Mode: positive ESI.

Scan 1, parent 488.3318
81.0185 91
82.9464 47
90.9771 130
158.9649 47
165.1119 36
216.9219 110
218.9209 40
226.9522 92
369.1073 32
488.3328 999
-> No confident formula. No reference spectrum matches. RT 22.7 min.

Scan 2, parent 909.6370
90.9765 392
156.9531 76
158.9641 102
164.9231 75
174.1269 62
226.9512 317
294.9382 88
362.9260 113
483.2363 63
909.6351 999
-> No confident formula. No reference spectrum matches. RT 22.7 min.

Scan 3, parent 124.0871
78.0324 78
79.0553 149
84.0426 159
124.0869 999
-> Tentative composition C6H10N3+. A better scan would help confirm this. RT 22.8 min.

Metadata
Species: Pseudomonas aeruginosa
Acquired on: timsTOF Pro
Preparation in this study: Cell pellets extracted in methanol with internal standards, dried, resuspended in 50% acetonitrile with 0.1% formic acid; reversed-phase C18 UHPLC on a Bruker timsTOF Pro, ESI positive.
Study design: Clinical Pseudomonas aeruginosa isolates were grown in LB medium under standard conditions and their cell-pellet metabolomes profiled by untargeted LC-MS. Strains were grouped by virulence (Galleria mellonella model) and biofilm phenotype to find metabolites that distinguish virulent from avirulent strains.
Extract: methanol
Material: bacterial cell pellet
Method: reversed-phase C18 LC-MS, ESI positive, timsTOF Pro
Time: grown to OD600 about 2
Medium: LB medium
Strain: isolate MHH17546
Data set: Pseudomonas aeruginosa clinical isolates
Keywords: Pseudomonas aeruginosa
Accession: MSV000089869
